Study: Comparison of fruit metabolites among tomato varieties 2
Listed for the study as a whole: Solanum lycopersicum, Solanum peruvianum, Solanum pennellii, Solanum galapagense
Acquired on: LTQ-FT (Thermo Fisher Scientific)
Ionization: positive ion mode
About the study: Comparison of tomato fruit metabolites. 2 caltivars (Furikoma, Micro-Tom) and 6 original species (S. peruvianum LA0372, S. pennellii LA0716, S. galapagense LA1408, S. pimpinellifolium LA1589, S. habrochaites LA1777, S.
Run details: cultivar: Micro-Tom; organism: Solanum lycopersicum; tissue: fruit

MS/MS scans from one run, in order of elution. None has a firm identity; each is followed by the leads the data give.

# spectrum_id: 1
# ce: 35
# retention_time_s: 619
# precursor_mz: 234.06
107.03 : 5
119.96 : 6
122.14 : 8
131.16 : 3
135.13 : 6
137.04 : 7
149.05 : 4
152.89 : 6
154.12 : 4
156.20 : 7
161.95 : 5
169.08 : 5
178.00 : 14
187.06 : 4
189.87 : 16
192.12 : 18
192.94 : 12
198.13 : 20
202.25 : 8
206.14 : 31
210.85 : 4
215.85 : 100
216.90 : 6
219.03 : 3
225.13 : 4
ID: Ion formula probably C8H12NO7+. Another ion of the same compound would help confirm this.

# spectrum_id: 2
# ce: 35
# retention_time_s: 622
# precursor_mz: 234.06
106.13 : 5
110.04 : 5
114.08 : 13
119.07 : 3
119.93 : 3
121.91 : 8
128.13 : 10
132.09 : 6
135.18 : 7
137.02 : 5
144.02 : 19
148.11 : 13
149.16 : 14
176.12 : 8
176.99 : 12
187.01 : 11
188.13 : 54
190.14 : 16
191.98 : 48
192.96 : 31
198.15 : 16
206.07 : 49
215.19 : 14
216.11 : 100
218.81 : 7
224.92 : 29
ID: Ion formula probably C8H12NO7+. Another ion of the same compound would help confirm this.

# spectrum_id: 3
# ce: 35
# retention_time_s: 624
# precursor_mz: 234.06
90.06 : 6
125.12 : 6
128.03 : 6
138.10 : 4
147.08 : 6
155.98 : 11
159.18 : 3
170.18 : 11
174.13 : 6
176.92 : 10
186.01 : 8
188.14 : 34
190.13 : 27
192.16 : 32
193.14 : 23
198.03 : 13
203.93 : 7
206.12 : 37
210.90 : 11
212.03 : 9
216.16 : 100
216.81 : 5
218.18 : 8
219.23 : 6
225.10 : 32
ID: Ion formula probably C8H12NO7+. Another ion of the same compound would help confirm this.

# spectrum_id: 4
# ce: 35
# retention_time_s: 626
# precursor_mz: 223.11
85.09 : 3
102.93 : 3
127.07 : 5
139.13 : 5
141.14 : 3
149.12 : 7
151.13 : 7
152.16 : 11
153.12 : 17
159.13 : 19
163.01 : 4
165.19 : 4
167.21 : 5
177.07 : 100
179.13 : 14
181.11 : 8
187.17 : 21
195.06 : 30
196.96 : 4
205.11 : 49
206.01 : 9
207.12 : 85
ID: Composition C11H15N2O3+; not identified further. Another ion of the same compound would help confirm this.

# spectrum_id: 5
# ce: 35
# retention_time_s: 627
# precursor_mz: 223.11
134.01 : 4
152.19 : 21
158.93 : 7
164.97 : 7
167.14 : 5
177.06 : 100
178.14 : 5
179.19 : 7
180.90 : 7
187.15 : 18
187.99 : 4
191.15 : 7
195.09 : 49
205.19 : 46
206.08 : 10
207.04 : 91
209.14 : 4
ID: Ion formula probably C11H15N2O3+. Another ion of the same compound would help confirm this.

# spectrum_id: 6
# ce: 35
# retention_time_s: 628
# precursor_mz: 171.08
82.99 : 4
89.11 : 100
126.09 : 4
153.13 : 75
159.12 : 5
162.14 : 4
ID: Ion formula probably C7H11N2O3+. This scan alone may not settle the call.

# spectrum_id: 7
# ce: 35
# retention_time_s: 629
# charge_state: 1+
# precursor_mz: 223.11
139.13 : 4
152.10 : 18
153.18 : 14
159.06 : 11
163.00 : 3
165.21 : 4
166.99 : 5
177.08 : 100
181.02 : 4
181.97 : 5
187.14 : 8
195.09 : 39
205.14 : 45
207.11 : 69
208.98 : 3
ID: Composition C11H15N2O3+; not identified further. Another ion of the same compound would help confirm this.

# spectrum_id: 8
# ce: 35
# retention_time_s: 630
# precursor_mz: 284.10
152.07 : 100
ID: Composition C10H14N5O5+; not identified further. This scan alone may not settle the call. (p = 0.93).
Possible structures for C10H13N5O5 [M+H]+ (probability): 0.30 Guanosine, Nc1nc2c(ncn2C2OC(CO)C(O)C2O)c(=O)[nH]1 | 0.70 not listed

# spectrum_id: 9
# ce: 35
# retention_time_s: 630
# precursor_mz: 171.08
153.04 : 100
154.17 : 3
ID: Ion formula probably C7H11N2O3+. (p = 0.63).
Possible structures for C7H7NO3 [M+NH4]+ (probability): 0.14 4-aminosalicylic acid, Nc1ccc(C(=O)O)c(O)c1 | 0.86 not listed

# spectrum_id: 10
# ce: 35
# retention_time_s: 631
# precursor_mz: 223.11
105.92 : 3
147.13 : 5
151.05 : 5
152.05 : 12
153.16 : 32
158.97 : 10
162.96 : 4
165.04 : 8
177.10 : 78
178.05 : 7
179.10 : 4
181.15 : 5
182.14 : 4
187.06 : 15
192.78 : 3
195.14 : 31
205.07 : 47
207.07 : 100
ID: Composition C11H15N2O3+; not identified further. Another ion of the same compound would help confirm this.

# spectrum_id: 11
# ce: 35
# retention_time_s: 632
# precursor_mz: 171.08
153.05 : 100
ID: Ion formula probably C7H11N2O3+. This scan alone may not settle the call.

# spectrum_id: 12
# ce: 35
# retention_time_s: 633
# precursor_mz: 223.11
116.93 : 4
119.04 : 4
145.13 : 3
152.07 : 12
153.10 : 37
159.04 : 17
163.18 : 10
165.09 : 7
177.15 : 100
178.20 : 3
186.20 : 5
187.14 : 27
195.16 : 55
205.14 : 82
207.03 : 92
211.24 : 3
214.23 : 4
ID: Ion formula probably C11H15N2O3+. Another ion of the same compound would help confirm this.

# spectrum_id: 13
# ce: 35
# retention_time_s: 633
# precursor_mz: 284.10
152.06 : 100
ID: Composition C10H14N5O5+; not identified further. This scan alone may not settle the call.

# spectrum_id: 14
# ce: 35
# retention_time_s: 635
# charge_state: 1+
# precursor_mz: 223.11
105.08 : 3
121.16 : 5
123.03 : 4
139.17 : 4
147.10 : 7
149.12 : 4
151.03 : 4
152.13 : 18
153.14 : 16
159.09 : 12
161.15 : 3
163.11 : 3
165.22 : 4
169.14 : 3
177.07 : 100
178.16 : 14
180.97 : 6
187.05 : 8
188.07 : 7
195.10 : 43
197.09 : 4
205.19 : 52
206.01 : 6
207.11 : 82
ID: Ion formula probably C11H15N2O3+. Another ion of the same compound would help confirm this.

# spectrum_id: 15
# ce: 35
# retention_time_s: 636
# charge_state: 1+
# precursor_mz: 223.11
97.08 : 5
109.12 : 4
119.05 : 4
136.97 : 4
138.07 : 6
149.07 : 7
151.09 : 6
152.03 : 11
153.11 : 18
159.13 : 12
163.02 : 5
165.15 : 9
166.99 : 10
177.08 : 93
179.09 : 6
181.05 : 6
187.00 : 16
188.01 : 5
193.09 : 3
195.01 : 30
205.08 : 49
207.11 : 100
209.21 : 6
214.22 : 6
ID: Ion formula probably C11H15N2O3+. Another ion of the same compound would help confirm this.
